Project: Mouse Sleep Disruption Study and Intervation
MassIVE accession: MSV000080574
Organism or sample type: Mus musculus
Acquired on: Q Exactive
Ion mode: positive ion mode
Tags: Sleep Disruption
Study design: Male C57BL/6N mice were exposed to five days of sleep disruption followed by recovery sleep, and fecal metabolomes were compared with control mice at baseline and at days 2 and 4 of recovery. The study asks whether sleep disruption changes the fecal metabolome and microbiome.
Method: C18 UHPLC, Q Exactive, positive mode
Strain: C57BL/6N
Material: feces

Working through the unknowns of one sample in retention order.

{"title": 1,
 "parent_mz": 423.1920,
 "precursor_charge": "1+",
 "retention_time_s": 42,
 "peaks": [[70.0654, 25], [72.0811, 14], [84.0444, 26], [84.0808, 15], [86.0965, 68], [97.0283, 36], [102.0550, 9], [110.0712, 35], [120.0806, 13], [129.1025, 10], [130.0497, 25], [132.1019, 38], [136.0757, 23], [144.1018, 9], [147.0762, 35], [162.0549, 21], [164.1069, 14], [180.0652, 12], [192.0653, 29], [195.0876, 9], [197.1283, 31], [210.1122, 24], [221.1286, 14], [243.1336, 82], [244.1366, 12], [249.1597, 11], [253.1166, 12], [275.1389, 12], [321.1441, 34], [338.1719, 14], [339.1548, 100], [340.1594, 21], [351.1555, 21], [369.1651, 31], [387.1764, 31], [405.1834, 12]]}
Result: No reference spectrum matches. Formula: undetermined. Losses from the precursor: H2O to 405.1834. Low-mass fragments fit 147.0762 C5H11N2O3+, 136.0757 C8H10NO+, 132.1019 C6H14NO2+, 130.0497 C5H8NO3+, 102.0550 C4H8NO2+, 86.0965 C5H12N+, 84.0808 C5H10N+, 84.0444 C4H6NO+, 72.0811 C4H10N+, 70.0654 C4H8N+. Often a marker: 136.0757 (tyrosine immonium), 86.0965 (leucine or isoleucine immonium), 84.0808 (lysine or pipecolate immonium); isomers are possible.

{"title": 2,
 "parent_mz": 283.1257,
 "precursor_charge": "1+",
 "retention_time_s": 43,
 "peaks": [[60.0447, 3, "C2H6NO+"], [70.0654, 14, "C4H8N+"], [72.0810, 21, "C4H10N+"], [73.0844, 5], [74.0602, 5, "C3H8NO+"], [84.0445, 21, "C4H6NO+"], [84.0808, 12, "C5H10N+"], [86.0965, 35, "C5H12N+"], [105.0698, 5, "C8H9+"], [110.0712, 12], [116.0705, 3, "C5H10NO2+"], [120.0807, 12], [129.0657, 3, "C5H9N2O2+"], [129.1020, 4], [132.1019, 28, "C6H14NO2+"], [134.0965, 6, "C9H12N+"], [136.0756, 27, "C8H10NO+"], [137.0791, 22], [141.0654, 3, "C6H9N2O2+"], [143.1176, 3, "C7H15N2O+"], [152.0318, 20, "C5H7NNaO3+"], [154.0839, 12, "C6H13NNaO2+"], [156.0769, 6], [169.0583, 41, "C5H10N2NaO3+"], [170.0423, 35, "C5H9NNaO4+"], [197.1283, 35, "C10H17N2O2+"], [203.0813, 4], [208.0601, 4], [225.1231, 4, "C11H17N2O3+"], [242.0329, 3], [243.1337, 29, "C11H19N2O4+"], [249.0866, 9], [265.1166, 3, "C11H18N2NaO4+"], [266.1383, 20], [267.0972, 4], [283.1254, 100, "C11H20N2NaO5+ (precursor)"]]}
Result: [M+Na]+ of C11H20N2O5; a weak lead is Leu-Glu, CC(C)CC(N)C(=O)NC(CCC(=O)O)C(=O)O or something close to it. Class: Carboxylic acids and derivatives. Estimated probability 0.51.

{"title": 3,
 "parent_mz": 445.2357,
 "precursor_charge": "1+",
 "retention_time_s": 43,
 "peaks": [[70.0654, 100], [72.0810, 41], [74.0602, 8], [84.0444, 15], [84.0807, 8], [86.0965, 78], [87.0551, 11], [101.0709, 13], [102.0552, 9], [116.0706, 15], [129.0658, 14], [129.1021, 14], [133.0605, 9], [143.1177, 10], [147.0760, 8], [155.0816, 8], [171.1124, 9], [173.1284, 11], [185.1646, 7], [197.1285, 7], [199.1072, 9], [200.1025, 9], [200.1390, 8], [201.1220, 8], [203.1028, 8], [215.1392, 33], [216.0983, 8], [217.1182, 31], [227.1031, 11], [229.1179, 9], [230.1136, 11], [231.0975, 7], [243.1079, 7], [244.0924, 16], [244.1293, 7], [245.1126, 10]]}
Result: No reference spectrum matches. Ranked ion formulas (unconfirmed): C21H37N2O6S+ (97% of fragment height). Low-mass fragments fit 147.0760 C5H11N2O3+, 129.0658 C5H9N2O2+, 116.0706 C5H10NO2+, 102.0552 C4H8NO2+, 101.0709 C4H9N2O+, 87.0551 C3H7N2O+, 86.0965 C5H12N+, 84.0807 C5H10N+, 84.0444 C4H6NO+, 74.0602 C3H8NO+, 72.0810 C4H10N+, 70.0654 C4H8N+. Often a marker: 86.0965 (leucine or isoleucine immonium), 84.0444 (glutamate or glutamine fragment), 70.0654 (proline immonium); isomers are possible.

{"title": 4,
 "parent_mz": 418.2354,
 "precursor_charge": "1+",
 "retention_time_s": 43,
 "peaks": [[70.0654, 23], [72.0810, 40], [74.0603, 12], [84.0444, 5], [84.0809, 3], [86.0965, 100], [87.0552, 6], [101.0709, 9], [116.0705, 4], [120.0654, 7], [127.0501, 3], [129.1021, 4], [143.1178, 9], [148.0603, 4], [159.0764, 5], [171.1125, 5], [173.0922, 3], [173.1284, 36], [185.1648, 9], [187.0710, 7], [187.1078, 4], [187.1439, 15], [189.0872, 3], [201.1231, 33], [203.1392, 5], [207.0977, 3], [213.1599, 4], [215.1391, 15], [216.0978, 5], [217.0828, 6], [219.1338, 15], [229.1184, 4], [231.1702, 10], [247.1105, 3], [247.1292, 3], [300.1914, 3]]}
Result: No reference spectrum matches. Ranked ion formulas (unconfirmed): C19H36N3O5S+ (100% of fragment height). Low-mass fragments fit 143.1178 C7H15N2O+, 101.0709 C4H9N2O+, 87.0552 C3H7N2O+, 86.0965 C5H12N+, 84.0444 C4H6NO+, 74.0603 C3H8NO+, 72.0810 C4H10N+, 70.0654 C4H8N+. Often a marker: 86.0965 (leucine or isoleucine immonium), 70.0654 (proline immonium); isomers are possible.

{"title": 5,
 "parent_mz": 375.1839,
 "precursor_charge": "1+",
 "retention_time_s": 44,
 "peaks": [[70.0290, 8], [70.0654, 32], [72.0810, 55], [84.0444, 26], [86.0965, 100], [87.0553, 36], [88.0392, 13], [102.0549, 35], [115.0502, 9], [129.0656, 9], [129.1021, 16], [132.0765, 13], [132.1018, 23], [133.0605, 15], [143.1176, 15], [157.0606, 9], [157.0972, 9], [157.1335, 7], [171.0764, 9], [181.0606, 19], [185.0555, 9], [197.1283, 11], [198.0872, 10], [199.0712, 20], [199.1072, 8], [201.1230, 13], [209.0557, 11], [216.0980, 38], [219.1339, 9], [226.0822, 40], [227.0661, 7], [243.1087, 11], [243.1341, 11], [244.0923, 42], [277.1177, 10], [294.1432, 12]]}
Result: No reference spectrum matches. Ranked ion formulas (unconfirmed): C13H28N4NaO7+ (100% of fragment height). Low-mass fragments fit 171.0764 C7H11N2O3+, 157.1335 C8H17N2O+, 157.0972 C7H13N2O2+, 157.0606 C6H9N2O3+, 129.0656 C5H9N2O2+, 115.0502 C4H7N2O2+, 102.0549 C4H8NO2+, 88.0392 C3H6NO2+, 87.0553 C3H7N2O+, 86.0965 C5H12N+, 84.0444 C4H6NO+, 72.0810 C4H10N+, 70.0654 C4H8N+, 70.0290 C3H4NO+. Often a marker: 86.0965 (leucine or isoleucine immonium), 84.0444 (glutamate or glutamine fragment), 70.0654 (proline immonium); isomers are possible.

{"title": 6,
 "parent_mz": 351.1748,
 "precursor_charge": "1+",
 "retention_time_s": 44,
 "peaks": [[70.0654, 52, "C4H8N+"], [72.0810, 23, "C4H10N+"], [84.0445, 12, "C4H6NO+"], [84.0809, 12, "C5H10N+"], [85.0395, 7, "C3H5N2O+"], [86.0965, 47, "C5H12N+"], [102.0549, 9, "C4H8NO2+"], [108.0443, 11, "C6H6NO+"], [110.0600, 7, "C6H8NO+"], [110.0712, 9], [120.0807, 23], [126.0549, 7, "C6H8NO2+"], [129.1021, 8], [132.1018, 18, "C6H14NO2+"], [136.0756, 48, "C8H10NO+"], [138.0549, 7, "C7H8NO2+"], [140.0706, 8, "C7H10NO2+"], [143.1175, 7, "C7H15N2O+"], [156.0654, 11, "C7H10NO3+"], [173.1289, 8, "C8H17N2O2+"], [183.1127, 8, "C9H15N2O2+"], [187.1075, 17, "C8H15N2O3+"], [189.1237, 9, "C8H17N2O3+"], [201.1233, 10, "C9H17N2O3+"], [210.1124, 8, "C11H16NO3+"], [219.1337, 7, "C9H19N2O4+"], [221.1284, 26, "C12H17N2O2+"], [235.1437, 19, "C13H19N2O2+"], [251.1388, 16, "C13H19N2O3+"], [267.1335, 100, "C13H19N2O4+"], [268.1368, 16], [279.1335, 7, "C14H19N2O4+"], [297.1436, 65, "C14H21N2O5+"], [298.1469, 13], [315.1542, 20, "C14H23N2O6+"], [333.1661, 7, "C14H25N2O7+"]]}
Result: C14H27N2O8+; most likely C14H26N2O8 as [M+H]+. No structure assigned. Class: Carboxylic acids and derivatives. Estimated probability 0.87.
Candidates for C14H26N2O8 [M+H]+, with the chance of each: CC(C)CC(NC(=O)CNCC(=O)C(O)C(O)C(O)CO)C(=O)O (in silico) (10%); CCC(C)C(NC(=O)CNCC(=O)C(O)C(O)C(O)CO)C(=O)O (in silico) (3%); something else (87%)

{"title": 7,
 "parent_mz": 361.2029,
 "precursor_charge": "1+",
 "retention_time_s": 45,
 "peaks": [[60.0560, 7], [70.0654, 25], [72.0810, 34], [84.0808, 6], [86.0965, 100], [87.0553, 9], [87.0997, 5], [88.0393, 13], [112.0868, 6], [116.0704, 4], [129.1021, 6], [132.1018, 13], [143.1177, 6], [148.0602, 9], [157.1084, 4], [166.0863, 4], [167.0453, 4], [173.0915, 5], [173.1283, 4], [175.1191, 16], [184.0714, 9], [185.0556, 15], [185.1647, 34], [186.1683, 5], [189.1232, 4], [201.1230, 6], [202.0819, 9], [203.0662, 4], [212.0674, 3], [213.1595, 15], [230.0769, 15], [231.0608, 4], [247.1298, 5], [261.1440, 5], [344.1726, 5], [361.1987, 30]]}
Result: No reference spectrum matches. Formula: undetermined. Low-mass fragments fit 112.0868 C5H10N3+, 88.0393 C3H6NO2+, 87.0553 C3H7N2O+, 86.0965 C5H12N+, 84.0808 C5H10N+, 72.0810 C4H10N+, 70.0654 C4H8N+. Often a marker: 70.0654 (proline immonium); isomers are possible.

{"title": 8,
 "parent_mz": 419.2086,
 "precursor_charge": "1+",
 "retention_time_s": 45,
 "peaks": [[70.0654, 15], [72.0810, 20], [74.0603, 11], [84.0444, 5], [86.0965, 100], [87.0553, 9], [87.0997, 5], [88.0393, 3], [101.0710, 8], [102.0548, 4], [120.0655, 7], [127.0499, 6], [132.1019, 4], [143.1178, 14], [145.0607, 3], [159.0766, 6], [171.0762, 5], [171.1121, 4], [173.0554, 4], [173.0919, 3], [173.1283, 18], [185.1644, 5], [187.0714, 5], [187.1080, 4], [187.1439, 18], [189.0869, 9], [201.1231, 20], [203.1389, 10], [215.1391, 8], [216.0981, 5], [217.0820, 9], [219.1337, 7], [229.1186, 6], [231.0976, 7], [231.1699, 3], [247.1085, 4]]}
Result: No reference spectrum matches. Formula: undetermined. Low-mass fragments fit 143.1178 C7H15N2O+, 127.0499 C5H7N2O2+, 101.0710 C4H9N2O+, 87.0553 C3H7N2O+, 86.0965 C5H12N+, 74.0603 C3H8NO+, 72.0810 C4H10N+, 70.0654 C4H8N+. Often a marker: 86.0965 (leucine or isoleucine immonium); isomers are possible.

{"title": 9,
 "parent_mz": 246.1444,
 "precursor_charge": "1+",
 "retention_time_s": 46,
 "peaks": [[69.0701, 2], [70.0654, 2], [72.0810, 2], [86.0965, 100, "C5H12N+"], [87.0553, 20, "C3H7N2O+"], [87.0997, 5], [88.0393, 16, "C3H6NO2+"], [104.0528, 4], [110.0235, 2], [115.0501, 17, "C4H7N2O2+"], [116.0705, 5, "C5H10NO2+"], [132.1018, 78, "C6H14NO2+"], [133.1052, 4], [141.1020, 9, "C7H13N2O+"], [143.1177, 11, "C7H15N2O+"], [166.0862, 10, "C9H12NO2+"], [183.1127, 5, "C9H15N2O2+"], [187.1075, 7, "C8H15N2O3+"], [189.1232, 13, "C8H17N2O3+"], [201.1231, 22, "C9H17N2O3+"], [212.0916, 9], [229.1181, 3]]}
Result: C10H20N3O4+; most likely C10H19N3O4 as [M+H]+. No structure assigned. Class: Carboxylic acids and derivatives. Estimated probability 0.98.
Candidates for C10H19N3O4 [M+H]+, with the chance of each: Asn-Leu, CC(C)CC(NC(=O)C(N)CC(N)=O)C(=O)O (12%); Asparaginyl-Isoleucine, CCC(C)C(NC(=O)C(N)CC(N)=O)C(=O)O (4%); something else (84%)

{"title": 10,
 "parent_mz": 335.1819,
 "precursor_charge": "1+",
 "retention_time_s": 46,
 "peaks": [[60.0448, 11, "C2H6NO+"], [70.0654, 15, "C4H8N+"], [72.0811, 6, "C4H10N+"], [84.0445, 4], [84.0808, 5, "C5H10N+"], [86.0965, 42, "C5H12N+"], [87.0996, 4], [88.0392, 6, "C3H6NO2+"], [99.0552, 6, "C4H7N2O+"], [115.0501, 7, "C4H7N2O2+"], [116.0705, 5, "C5H10NO2+"], [122.0599, 35, "C7H8NO+"], [124.0394, 7, "C6H6NO2+"], [124.0757, 18, "C7H10NO+"], [127.0867, 6, "C6H11N2O+"], [130.0498, 7, "C5H8NO3+"], [131.0814, 6, "C5H11N2O2+"], [132.1019, 30, "C6H14NO2+"], [140.0704, 11, "C7H10NO2+"], [157.0608, 18, "C6H9N2O3+"], [158.0812, 22, "C7H12NO3+"], [164.1069, 5, "C10H14NO+"], [173.1285, 6, "C8H17N2O2+"], [175.0713, 23, "C6H11N2O4+"], [201.1236, 5, "C9H17N2O3+"], [203.0661, 20, "C7H11N2O5+"], [203.1393, 7, "C9H19N2O3+"], [213.1233, 8, "C10H17N2O3+"], [219.1334, 4, "C9H19N2O4+"], [235.1438, 26, "C13H19N2O2+"], [236.1472, 4], [253.1540, 6, "C13H21N2O3+"], [281.1490, 100, "C14H21N2O4+"], [282.1523, 15], [299.1595, 6, "C14H23N2O5+"], [317.1701, 6, "C14H25N2O6+"]]}
Result: C14H27N2O7+; most likely C14H26N2O7 as [M+H]+. No structure assigned. Estimated probability 0.71.

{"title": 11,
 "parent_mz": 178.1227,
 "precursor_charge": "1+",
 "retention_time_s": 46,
 "peaks": [[55.9349, 4], [56.9653, 1], [58.0656, 20, "C3H8N+"], [59.0690, 1], [59.0734, 2], [69.0702, 1], [70.0655, 6, "C4H8N+"], [72.9374, 1], [73.0286, 1], [84.0808, 6, "C5H10N+"], [86.0965, 2], [88.0215, 2], [88.9685, 3], [90.9477, 1], [91.0541, 10, "C7H7+"], [107.9504, 2], [113.9637, 1], [116.0705, 3], [119.0491, 45, "C8H7O+"], [120.0524, 4], [125.9607, 2], [128.9507, 15], [129.1021, 6], [131.9741, 1], [135.9453, 6], [145.0284, 1], [146.9613, 7], [147.0440, 1], [149.0117, 2], [153.9558, 3], [155.9745, 2], [158.9613, 2], [178.1225, 100, "C11H16NO+ (precursor)"]]}
Result: [M]+ of C11H16NO; a weak lead is trimethyl(phenacyl)azanium, C[N+](C)(C)CC(=O)c1ccccc1 or something close to it. Estimated probability 0.51.
Candidates for C11H16NO [M]+, with the chance of each: trimethyl(phenacyl)azanium, C[N+](C)(C)CC(=O)c1ccccc1 (43%); something else (57%)

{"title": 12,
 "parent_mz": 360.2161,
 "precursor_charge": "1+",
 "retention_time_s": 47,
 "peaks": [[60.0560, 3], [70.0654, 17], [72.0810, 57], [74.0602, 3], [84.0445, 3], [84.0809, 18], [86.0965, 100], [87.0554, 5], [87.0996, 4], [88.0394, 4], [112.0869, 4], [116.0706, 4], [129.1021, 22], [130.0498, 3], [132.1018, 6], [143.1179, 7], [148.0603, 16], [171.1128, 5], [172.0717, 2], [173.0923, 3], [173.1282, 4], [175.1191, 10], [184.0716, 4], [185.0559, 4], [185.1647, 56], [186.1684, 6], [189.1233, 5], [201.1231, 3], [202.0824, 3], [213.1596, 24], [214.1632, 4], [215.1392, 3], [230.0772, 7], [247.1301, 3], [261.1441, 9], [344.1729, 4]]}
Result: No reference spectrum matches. Formula: undetermined. Low-mass fragments fit 143.1179 C7H15N2O+, 87.0554 C3H7N2O+, 86.0965 C5H12N+, 84.0809 C5H10N+, 72.0810 C4H10N+, 70.0654 C4H8N+. Often a marker: 84.0809 (lysine or pipecolate immonium), 70.0654 (proline immonium); isomers are possible.

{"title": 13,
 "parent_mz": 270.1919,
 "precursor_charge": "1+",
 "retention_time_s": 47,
 "peaks": [[60.0448, 2], [60.0561, 3], [69.0701, 2], [70.0654, 10, "C4H8N+"], [72.0811, 6, "C4H10N+"], [74.0603, 2], [84.0444, 3], [84.0808, 7, "C5H10N+"], [86.0965, 17, "C5H12N+"], [88.0392, 2], [98.0601, 7, "C5H8NO+"], [110.0712, 6, "C5H8N3+"], [112.0757, 4, "C6H10NO+"], [112.0869, 3], [116.0704, 3], [120.0808, 9], [129.1020, 5], [136.0757, 2], [156.0767, 6, "C6H10N3O2+"], [157.1082, 3], [182.1652, 3], [183.1490, 22, "C10H19N2O+"], [184.1522, 3], [210.1593, 3, "C11H20N3O+"], [211.1440, 80, "C11H19N2O2+"], [212.1472, 11], [225.1713, 3], [242.1974, 3], [253.1656, 14, "C12H21N4O2+"], [254.1681, 2], [270.1920, 100, "C12H24N5O2+ (precursor)"]]}
Result: [M+H]+ of C12H23N5O2; a weak lead is cyclo(L-Leu-Arg), CC(C)CC1NC(=O)C(CCCNC(=N)N)NC1=O or something close to it. Class: Carboxylic acids and derivatives. Estimated probability 0.50.
Candidates for C12H23N5O2 [M+H]+, with the chance of each: cyclo(L-Leu-Arg), CC(C)CC1NC(=O)C(CCCNC(=N)N)NC1=O (36%); CCC(C)C1NC(=O)C(CCCNC(=N)N)NC1=O (in silico) (8%); something else (56%)

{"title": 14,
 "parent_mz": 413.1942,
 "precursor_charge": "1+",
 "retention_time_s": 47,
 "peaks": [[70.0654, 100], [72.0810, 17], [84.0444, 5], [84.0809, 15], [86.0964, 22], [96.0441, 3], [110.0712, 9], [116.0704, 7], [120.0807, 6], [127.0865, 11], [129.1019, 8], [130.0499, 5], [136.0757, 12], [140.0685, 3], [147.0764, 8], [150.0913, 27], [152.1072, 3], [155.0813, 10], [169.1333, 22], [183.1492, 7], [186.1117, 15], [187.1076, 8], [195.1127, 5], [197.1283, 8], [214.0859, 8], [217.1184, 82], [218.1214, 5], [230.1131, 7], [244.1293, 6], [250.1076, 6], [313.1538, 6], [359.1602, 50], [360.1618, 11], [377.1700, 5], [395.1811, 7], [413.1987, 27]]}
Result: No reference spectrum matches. Formula: undetermined. Low-mass fragments fit 150.0913 C9H12NO+, 147.0764 C5H11N2O3+, 136.0757 C8H10NO+, 116.0704 C5H10NO2+, 86.0964 C5H12N+, 84.0809 C5H10N+, 72.0810 C4H10N+, 70.0654 C4H8N+. Often a marker: 86.0964 (leucine or isoleucine immonium), 70.0654 (proline immonium); isomers are possible.

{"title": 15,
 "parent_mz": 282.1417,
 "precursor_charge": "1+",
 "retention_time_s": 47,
 "peaks": [[56.0499, 12, "C3H6N+"], [60.0448, 4, "C2H6NO+"], [61.0109, 4], [69.0701, 3, "C5H9+"], [70.0654, 8, "C4H8N+"], [72.0811, 8, "C4H10N+"], [74.0603, 4, "C3H8NO+"], [84.0444, 3, "C4H6NO+"], [84.0808, 8, "C5H10N+"], [86.0965, 9, "C5H12N+"], [87.0550, 1], [88.0393, 3, "C3H6NO2+"], [104.0528, 29], [106.0488, 3, "C3H8NO3+"], [110.0710, 6, "C5H8N3+"], [116.0704, 2, "C5H10NO2+"], [120.0807, 9], [121.0285, 2], [129.1021, 5], [130.0861, 3, "C6H12NO2+"], [136.0757, 6, "C8H10NO+"], [147.1128, 3, "C6H15N2O2+"], [150.0580, 6], [152.0318, 2], [154.0839, 7, "C6H13NNaO2+"], [156.0769, 2], [159.1131, 4, "C7H15N2O2+"], [166.0865, 1], [169.0583, 55, "C5H10N2NaO3+"], [170.0427, 4, "C5H9NNaO4+"], [170.0621, 4], [242.0326, 1], [282.1418, 100, "C11H21N3NaO4+ (precursor)"]]}
Result: C11H21N3NaO4+; most likely C11H21N3O4 as [M+Na]+. No structure assigned. Estimated probability 0.77.

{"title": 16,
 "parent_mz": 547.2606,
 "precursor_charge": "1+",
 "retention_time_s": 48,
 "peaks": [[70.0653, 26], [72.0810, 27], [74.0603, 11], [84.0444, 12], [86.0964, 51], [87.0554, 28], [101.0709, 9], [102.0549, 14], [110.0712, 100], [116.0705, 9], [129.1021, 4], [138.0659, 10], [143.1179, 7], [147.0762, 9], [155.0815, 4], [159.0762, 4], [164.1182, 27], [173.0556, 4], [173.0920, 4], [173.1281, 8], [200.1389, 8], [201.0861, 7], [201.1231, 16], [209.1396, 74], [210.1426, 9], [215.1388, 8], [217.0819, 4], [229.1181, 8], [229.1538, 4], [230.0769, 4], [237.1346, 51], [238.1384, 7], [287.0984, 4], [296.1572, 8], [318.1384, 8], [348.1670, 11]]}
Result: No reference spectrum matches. Ranked ion formulas (unconfirmed): C23H39N4O11+ (97% of fragment height). Low-mass fragments fit 147.0762 C5H11N2O3+, 143.1179 C7H15N2O+, 138.0659 C6H8N3O+, 116.0705 C5H10NO2+, 102.0549 C4H8NO2+, 101.0709 C4H9N2O+, 87.0554 C3H7N2O+, 86.0964 C5H12N+, 84.0444 C4H6NO+, 74.0603 C3H8NO+, 72.0810 C4H10N+, 70.0653 C4H8N+. Often a marker: 86.0964 (leucine or isoleucine immonium), 70.0653 (proline immonium); isomers are possible.
